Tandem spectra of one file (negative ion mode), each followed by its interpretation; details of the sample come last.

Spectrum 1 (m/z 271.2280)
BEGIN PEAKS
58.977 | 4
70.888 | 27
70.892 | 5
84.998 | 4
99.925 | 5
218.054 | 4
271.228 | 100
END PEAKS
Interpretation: Best ion formula, uncertain: C16H31O3-. This scan alone may not settle the call. Retention 2367 s. CE 21.5.

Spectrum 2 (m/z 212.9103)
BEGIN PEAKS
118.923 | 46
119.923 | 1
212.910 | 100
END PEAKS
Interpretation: Reads as inorganic or metal-containing ion. Retention 2365 s. CE 21.5.

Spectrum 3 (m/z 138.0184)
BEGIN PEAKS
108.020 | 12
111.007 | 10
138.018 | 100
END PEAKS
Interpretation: Reads as inorganic or metal-containing ion. This scan alone may not settle the call. Retention 2366 s. CE 21.5.

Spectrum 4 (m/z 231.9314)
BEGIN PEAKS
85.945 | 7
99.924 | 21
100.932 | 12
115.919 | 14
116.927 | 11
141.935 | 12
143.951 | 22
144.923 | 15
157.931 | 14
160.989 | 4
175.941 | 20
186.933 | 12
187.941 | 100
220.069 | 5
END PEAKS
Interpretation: Reads as inorganic or metal-containing ion. Retention 2368 s. CE 21.5.

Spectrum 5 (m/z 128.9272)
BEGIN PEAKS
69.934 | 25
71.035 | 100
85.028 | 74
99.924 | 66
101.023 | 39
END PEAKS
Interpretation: Reads as inorganic or metal-containing ion. This scan alone may not settle the call. The spectrum may be mixed. Retention 2368 s. CE 21.5.

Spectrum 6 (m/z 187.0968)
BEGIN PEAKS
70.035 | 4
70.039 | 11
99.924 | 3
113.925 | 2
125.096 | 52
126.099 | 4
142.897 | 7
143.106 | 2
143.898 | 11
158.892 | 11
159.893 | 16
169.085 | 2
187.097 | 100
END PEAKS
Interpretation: Reads as inorganic or metal-containing ion. This scan alone may not settle the call. Retention 2367 s. CE 21.5.

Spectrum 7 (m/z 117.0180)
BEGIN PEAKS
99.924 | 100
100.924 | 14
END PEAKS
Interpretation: Reads as inorganic or metal-containing ion. This scan alone may not settle the call. The spectrum may be mixed. Retention 2367 s. CE 21.5.

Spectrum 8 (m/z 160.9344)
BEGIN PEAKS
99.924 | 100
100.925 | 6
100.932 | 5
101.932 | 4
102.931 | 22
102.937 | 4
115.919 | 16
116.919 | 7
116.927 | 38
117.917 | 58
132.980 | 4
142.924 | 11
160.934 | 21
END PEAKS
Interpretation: Reads as inorganic or metal-containing ion. The spectrum may be mixed. Retention 2366 s. CE 21.5.

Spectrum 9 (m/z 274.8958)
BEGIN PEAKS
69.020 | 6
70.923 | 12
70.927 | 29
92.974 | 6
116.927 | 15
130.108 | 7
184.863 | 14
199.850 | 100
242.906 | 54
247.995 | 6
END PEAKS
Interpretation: Reads as inorganic or metal-containing ion. Retention 2369 s. CE 21.5.

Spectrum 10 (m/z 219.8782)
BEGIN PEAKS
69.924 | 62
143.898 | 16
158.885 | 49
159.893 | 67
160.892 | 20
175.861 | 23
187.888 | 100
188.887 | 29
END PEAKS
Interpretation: Reads as inorganic or metal-containing ion. Retention 2369 s. CE 21.5.

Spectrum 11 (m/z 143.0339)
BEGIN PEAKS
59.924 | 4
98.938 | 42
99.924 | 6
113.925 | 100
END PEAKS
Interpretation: Reads as inorganic or metal-containing ion. The spectrum may be mixed. Retention 2366 s. CE 21.5.

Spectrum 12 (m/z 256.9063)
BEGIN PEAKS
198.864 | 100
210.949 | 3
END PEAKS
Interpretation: Reads as inorganic or metal-containing ion. This scan alone may not settle the call. Retention 2367 s. CE 21.5.

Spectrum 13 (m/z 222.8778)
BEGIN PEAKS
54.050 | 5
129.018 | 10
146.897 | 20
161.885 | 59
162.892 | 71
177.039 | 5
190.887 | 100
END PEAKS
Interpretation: Reads as inorganic or metal-containing ion. Retention 2367 s. CE 21.5.

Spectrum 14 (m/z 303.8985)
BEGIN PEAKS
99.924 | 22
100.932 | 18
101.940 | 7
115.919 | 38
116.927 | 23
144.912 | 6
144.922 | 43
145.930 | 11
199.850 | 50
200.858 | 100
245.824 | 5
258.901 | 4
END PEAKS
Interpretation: Reads as inorganic or metal-containing ion. Retention 2365 s. CE 21.5.

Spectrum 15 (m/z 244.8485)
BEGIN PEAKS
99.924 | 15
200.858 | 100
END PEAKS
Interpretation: Reads as inorganic or metal-containing ion. Retention 2368 s. CE 21.5.

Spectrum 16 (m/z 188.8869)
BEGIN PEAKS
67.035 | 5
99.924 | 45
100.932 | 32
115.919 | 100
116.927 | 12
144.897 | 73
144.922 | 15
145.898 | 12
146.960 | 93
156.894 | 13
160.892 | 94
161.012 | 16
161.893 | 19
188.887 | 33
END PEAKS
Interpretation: Reads as inorganic or metal-containing ion. Retention 2365 s. CE 21.5.

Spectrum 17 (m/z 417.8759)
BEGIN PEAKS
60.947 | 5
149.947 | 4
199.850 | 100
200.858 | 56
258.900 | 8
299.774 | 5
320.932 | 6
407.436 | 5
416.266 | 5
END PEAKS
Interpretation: Reads as inorganic or metal-containing ion. Retention 2367 s. CE 21.5.

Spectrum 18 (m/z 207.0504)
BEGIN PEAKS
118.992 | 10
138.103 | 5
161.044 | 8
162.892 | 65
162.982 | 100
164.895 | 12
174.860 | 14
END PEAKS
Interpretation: Reads as inorganic or metal-containing ion. The spectrum may be mixed. Retention 2366 s. CE 21.5.

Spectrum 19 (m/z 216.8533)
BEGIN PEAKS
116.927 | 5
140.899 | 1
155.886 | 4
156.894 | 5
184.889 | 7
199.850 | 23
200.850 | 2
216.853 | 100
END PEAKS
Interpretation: Reads as inorganic or metal-containing ion. Retention 2367 s. CE 21.5.

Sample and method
Sample origin: Solanum lycopersicum
MS platform: Thermo Q Exactive Plus Orbitrap
Preparation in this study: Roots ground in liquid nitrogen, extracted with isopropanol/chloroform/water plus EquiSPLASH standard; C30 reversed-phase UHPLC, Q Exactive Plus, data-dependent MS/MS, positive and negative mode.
This injection: material: roots; extract: isopropanol/chloroform/methanol lipid extraction; treatment: hypoxia (48 h waterlogging); method: C30 reversed phase, negative mode; strain: Moneymaker
Title: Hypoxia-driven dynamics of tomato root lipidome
